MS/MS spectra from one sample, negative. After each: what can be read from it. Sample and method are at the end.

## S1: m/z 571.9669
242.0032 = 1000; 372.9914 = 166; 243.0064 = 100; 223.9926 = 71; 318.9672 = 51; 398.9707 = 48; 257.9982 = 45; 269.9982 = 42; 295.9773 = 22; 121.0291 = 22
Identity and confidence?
Reads as inorganic or metal-containing ion. This scan alone may not settle the call. Estimated probability 0.78. CE 50.

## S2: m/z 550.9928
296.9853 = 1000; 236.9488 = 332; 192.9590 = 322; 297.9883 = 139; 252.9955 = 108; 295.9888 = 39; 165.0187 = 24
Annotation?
Reads as inorganic or metal-containing ion. Estimated probability 0.80. CE 30.

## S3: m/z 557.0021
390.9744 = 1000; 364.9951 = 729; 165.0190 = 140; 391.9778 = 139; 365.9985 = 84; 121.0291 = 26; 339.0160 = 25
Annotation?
Reads as inorganic or metal-containing ion. Estimated probability 0.80. CE 30.

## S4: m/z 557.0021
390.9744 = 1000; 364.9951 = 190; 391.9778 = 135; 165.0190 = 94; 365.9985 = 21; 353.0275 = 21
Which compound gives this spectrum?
Reads as inorganic or metal-containing ion. Estimated probability 0.80. CE 25.

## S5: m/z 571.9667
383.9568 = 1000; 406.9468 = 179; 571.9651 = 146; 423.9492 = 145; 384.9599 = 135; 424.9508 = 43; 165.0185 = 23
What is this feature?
Reads as inorganic or metal-containing ion. Estimated probability 0.80. CE 10.

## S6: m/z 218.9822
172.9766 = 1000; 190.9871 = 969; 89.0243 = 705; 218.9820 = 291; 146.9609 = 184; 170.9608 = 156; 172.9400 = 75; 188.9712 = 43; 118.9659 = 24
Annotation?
Reads as inorganic or metal-containing ion. Estimated probability 0.80. CE 20.

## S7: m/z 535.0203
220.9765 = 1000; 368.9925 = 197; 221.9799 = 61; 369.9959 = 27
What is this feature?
Tentative formulas, best first: C22H17O12P2- 0.32. CE 30.

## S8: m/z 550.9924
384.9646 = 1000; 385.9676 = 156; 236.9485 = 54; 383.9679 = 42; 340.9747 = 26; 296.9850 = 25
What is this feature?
Reads as inorganic or metal-containing ion. Estimated probability 0.80. CE 10.

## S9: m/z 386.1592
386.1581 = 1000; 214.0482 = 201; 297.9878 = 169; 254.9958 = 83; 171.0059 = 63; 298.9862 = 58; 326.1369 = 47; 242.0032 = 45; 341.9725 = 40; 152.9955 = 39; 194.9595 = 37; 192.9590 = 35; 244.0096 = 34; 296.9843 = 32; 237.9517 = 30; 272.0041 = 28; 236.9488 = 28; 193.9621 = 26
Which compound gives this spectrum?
Ion formula probably C14H29NO9P-. CE 20.

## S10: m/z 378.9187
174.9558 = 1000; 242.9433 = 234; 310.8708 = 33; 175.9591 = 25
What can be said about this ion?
Reads as inorganic or metal-containing ion. Estimated probability 0.80. CE 20.

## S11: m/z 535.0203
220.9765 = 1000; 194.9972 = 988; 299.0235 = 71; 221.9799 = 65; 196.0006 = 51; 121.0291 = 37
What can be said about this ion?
Tentative formulas, best first: C22H17O12P2- 0.46. CE 50.

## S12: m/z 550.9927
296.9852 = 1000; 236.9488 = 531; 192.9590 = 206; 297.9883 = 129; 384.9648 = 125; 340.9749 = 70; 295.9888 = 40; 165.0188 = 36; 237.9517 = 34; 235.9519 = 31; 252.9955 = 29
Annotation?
Reads as inorganic or metal-containing ion. Estimated probability 0.80. CE 25.

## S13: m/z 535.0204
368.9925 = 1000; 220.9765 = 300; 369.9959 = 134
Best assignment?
Tentative formulas, best first: C22H17O12P2- 0.30. CE 20.

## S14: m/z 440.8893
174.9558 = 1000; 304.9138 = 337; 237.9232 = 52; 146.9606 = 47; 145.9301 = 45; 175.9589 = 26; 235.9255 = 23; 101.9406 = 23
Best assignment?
Reads as inorganic or metal-containing ion. This scan alone may not settle the call. Estimated probability 0.78. CE 30.

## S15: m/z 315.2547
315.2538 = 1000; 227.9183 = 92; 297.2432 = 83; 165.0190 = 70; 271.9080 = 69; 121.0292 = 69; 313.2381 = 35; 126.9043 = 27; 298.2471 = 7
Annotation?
Ion formula probably C18H35O4-. CE 30.

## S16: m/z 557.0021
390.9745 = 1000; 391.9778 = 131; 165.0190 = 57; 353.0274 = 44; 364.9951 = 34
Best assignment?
Reads as inorganic or metal-containing ion. Estimated probability 0.80. CE 20.

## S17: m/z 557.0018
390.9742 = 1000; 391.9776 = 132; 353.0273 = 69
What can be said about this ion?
Reads as inorganic or metal-containing ion. Estimated probability 0.80. CE 10.

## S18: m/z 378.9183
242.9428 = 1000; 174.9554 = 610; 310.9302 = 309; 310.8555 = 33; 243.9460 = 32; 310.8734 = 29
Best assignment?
Reads as inorganic or metal-containing ion. Estimated probability 0.80. CE 10.

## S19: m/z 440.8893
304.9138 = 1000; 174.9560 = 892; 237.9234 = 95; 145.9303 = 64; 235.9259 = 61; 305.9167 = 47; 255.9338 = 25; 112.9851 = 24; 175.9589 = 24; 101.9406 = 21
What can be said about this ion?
Reads as inorganic or metal-containing ion. This scan alone may not settle the call. Estimated probability 0.78. CE 25.

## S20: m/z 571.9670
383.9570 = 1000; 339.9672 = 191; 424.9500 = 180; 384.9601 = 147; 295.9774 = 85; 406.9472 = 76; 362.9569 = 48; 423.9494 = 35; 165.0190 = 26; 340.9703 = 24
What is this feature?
Reads as inorganic or metal-containing ion. Estimated probability 0.80. CE 20.

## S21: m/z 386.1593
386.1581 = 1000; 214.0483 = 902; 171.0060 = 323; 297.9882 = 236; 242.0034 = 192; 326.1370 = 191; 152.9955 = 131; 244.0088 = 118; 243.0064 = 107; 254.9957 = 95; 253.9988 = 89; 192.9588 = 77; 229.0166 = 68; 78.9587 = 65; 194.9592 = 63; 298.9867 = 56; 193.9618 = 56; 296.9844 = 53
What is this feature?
Ion formula probably C14H29NO9P-. Estimated probability 0.56. CE 25.
Peaks: 78.9587 O3P-; 152.9955 C3H6O5P-; 171.0060 C3H8O6P-; 214.0483 C5H13NO6P-; 326.1370 C12H25NO7P- (C2H4O2 lost); 386.1581 precursor

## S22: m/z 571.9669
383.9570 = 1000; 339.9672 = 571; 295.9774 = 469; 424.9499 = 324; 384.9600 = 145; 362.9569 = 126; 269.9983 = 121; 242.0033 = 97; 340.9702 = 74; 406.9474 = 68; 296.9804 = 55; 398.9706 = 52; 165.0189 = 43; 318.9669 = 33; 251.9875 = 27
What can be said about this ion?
Reads as inorganic or metal-containing ion. Estimated probability 0.80. CE 25.

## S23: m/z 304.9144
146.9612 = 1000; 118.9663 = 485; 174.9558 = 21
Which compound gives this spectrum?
Reads as inorganic or metal-containing ion. This scan alone may not settle the call. Estimated probability 0.78. CE 50.

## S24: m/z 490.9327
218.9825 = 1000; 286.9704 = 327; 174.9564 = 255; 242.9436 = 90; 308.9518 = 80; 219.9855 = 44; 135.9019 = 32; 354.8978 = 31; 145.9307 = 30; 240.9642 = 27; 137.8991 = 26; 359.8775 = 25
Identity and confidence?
Reads as inorganic or metal-containing ion. Estimated probability 0.80. CE 25.

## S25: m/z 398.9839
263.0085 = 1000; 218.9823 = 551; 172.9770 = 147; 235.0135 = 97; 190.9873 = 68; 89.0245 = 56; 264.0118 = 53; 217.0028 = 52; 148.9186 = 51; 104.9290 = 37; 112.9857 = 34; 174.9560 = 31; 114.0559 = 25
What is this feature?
Reads as inorganic or metal-containing ion. This scan alone may not settle the call. Estimated probability 0.78. CE 30.

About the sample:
Organism listed for the study: Homo sapiens
Study: Recurrent unidentified spectra of human plasma (consensus spectra)
